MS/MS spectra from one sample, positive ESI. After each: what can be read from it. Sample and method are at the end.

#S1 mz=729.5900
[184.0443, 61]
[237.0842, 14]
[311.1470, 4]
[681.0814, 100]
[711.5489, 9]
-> Ion formula probably C41H82N2O6P+. This scan alone may not settle the call. Some main peaks are unassigned, so the spectrum may be mixed. Retention time: 18.5 min.

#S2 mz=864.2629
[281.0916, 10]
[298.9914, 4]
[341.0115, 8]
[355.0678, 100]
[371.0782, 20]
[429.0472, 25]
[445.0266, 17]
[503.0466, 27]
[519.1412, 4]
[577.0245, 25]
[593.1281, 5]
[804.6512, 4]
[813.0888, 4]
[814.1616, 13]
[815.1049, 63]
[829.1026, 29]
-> Reads as siloxane background ion. This scan alone may not settle the call. Retention time: 18.8 min.

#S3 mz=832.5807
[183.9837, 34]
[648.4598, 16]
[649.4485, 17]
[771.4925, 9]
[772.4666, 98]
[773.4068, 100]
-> Ion formula probably C48H83NO8P+. This scan alone may not settle the call. Some main peaks are unassigned, so the spectrum may be mixed. Retention time: 18.8 min.

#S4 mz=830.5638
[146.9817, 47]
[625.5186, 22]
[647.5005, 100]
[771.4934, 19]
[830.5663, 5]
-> Ion C46H82NNaO8P+, likely [M+Na]+ of C46H82NO8P; structure open. Retention time: 18.8 min.
Annotated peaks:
  146.9817 C2H5NaO4P+
  625.5186 C41H69O4+
  771.4934 C43H73NaO8P+ loss of C3H9N
  830.5663 precursor

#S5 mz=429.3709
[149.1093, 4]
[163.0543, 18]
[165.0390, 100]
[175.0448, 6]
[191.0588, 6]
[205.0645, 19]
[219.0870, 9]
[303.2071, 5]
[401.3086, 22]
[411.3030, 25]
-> Ion formula C29H49O2+; adduct and structure open. This scan alone may not settle the call. Some main peaks are unassigned, so the spectrum may be mixed. Retention time: 18.8 min.

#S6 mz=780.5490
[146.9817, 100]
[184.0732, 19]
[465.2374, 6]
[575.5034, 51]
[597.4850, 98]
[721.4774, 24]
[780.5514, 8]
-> Ion C42H80NNaO8P+, likely [M+Na]+ of C42H80NO8P; structure open. Retention time: 19.3 min.
Annotated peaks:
  146.9817 C2H5NaO4P+
  465.2374 C23H39NaO6P+
  575.5034 C37H67O4+
  721.4774 C39H71NaO8P+ loss of C3H9N
  780.5514 precursor

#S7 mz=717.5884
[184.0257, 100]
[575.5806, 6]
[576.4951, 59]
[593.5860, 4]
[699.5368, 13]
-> Ion formula probably C40H82N2O6P+. This scan alone may not settle the call. Retention time: 19.3 min.

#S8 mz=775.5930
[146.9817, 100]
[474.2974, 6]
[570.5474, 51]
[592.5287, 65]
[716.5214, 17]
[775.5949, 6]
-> Ion formula probably C42H84N2O8P+. This scan alone may not settle the call. Retention time: 19.4 min.
Annotated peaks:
  474.2974 C24H45NO6P+
  592.5287 C37H70NO4+
  716.5214 C39H75NO8P+ loss of C3H9N
  775.5949 precursor

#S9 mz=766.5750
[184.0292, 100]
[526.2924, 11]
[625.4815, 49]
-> Ion formula probably C44H81NO7P+. This scan alone may not settle the call. Retention time: 19.6 min.
Annotated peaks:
  184.0292 C8H9O3P+•
  526.2924 C27H45NO7P+
  625.4815 C36H68NO5P+•

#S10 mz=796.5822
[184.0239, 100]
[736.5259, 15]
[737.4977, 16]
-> Ion formula probably C45H83NO8P+. Retention time: 19.7 min.
Annotated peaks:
  184.0239 C7H6NO5+
  736.5259 C42H75NO7P+ loss of C3H8O

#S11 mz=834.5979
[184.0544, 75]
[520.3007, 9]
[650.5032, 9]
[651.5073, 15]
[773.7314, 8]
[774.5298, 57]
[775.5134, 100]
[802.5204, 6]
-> Ion formula probably C48H85NO8P+. This scan alone may not settle the call. Some main peaks are unassigned, so the spectrum may be mixed. Retention time: 19.7 min.

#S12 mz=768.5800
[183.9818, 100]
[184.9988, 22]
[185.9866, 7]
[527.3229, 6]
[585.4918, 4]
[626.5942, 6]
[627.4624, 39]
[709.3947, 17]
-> Ion formula probably C44H81NO7P+. The selected precursor is its M+2 isotope peak. Retention time: 19.8 min.

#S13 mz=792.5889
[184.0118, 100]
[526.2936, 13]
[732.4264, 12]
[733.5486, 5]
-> Ion formula probably C46H83NO7P+. This scan alone may not settle the call. Retention time: 19.8 min.

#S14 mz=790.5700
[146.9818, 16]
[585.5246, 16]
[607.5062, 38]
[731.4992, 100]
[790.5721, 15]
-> Ion C44H82NNaO7P+, likely [M+Na]+ of C44H82NO7P; structure open. Retention time: 19.9 min.
Annotated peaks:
  146.9818 C2H5NaO4P+
  585.5246 C39H69O3+
  731.4992 C41H73NaO7P+ loss of C3H9N
  790.5721 precursor

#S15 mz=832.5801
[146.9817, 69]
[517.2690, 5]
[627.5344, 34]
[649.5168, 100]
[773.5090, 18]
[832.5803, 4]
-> Tentatively the lipid PC 38:4 (C46H84NO8P, [M+Na]+). Retention time: 20.1 min.
Annotated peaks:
  146.9817 C2H5NaO4P+
  517.2690 C27H43NaO6P+
  627.5344 C41H71O4+
  773.5090 C43H75NaO8P+ loss of C3H9N
  832.5803 precursor

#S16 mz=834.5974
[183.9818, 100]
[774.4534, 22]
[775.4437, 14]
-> Ion formula probably C48H85NO8P+. This scan alone may not settle the call. Some main peaks are unassigned, so the spectrum may be mixed. Retention time: 20.1 min.

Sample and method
Acquired on: LTQ Velos ETD
Run type: pooled QC
Method: LC-MS/MS lipidomics, positive mode
Dataset: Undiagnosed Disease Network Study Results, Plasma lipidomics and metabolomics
